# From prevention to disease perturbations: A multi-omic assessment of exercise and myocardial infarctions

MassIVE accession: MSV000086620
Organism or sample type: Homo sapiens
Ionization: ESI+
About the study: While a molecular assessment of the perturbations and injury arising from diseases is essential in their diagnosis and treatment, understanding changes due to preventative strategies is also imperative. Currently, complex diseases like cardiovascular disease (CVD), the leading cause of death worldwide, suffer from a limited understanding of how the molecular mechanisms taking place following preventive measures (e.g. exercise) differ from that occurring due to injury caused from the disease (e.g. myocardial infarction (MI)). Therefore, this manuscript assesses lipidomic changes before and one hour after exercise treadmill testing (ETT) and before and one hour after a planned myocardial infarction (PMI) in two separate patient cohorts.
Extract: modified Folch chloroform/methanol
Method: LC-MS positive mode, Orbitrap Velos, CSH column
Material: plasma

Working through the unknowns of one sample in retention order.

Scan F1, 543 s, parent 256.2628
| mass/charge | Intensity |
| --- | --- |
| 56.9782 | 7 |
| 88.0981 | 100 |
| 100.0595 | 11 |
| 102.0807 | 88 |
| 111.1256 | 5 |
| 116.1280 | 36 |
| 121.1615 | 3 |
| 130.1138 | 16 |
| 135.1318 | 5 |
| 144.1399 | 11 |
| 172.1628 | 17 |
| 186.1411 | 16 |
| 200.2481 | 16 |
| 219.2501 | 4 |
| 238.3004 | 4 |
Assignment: Best ion formula, uncertain: C16H34NO+. This scan alone may not settle the call.

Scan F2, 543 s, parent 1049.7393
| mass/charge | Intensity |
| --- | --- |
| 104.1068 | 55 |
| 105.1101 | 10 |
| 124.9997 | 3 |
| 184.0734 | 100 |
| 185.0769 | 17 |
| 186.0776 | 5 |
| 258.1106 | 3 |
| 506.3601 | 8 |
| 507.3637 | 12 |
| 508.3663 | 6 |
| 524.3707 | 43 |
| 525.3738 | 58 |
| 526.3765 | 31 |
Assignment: Best ion formula, uncertain: C52H109N2O14P2+. The selected precursor is its M+2 isotope peak.

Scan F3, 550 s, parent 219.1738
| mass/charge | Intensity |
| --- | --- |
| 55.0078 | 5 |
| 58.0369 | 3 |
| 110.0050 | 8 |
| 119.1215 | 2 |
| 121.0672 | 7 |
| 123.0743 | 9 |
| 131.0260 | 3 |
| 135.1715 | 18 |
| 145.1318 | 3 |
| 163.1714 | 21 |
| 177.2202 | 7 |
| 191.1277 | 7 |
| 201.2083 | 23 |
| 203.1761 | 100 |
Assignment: Best ion formula, uncertain: C15H23O+. This scan alone may not settle the call. Much of the strong signal is not assigned to this ion.

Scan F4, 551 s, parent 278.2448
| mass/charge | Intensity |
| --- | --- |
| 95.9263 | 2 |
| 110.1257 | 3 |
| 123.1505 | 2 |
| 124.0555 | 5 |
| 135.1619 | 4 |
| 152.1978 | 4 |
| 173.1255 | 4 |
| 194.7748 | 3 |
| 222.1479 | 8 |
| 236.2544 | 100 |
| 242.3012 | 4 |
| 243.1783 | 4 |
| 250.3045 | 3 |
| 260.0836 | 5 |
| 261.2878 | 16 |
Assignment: Best ion formula, uncertain: C16H33NNaO+. This ion alone may not settle the call. Much of the strong signal is not assigned to this ion.

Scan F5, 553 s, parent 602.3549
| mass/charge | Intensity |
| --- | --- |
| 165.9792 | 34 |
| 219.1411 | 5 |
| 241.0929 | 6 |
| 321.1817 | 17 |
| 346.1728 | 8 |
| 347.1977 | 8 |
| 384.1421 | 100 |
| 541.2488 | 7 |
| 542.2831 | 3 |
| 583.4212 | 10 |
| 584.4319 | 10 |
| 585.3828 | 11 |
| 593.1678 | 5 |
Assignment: The ion is C34H49N3NaO5+. This scan alone may not settle the call.

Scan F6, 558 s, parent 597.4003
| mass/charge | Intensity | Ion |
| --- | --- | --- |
| 203.1672 | 2 |  |
| 219.0913 | 100 | C15H11N2+ |
| 319.2594 | 4 |  |
| 524.3700 | 5 |  |
| 561.3850 | 5 |  |
| 562.3566 | 2 |  |
| 578.5145 | 7 |  |
| 579.4932 | 25 |  |
| 580.3016 | 16 |  |
Assignment: Best ion formula, uncertain: C34H53N4O5+. This ion alone may not settle the call.

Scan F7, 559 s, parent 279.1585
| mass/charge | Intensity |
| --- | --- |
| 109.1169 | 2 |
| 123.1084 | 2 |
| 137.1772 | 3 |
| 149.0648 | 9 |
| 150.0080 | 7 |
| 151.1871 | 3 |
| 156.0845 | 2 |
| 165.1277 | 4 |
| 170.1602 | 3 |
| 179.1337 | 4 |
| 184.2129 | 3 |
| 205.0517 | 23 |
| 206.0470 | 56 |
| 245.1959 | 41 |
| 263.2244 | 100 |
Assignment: The ion is C16H23O4+. This scan alone may not settle the call. Much of the strong signal is not assigned to this ion.

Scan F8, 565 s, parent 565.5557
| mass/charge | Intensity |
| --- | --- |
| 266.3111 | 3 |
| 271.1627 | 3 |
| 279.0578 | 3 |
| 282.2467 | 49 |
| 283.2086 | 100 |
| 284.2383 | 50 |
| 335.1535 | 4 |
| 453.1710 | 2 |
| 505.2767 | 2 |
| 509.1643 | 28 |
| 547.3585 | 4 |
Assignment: Best ion formula, uncertain: C36H71N2O2+. The selected precursor is its M+2 isotope peak.
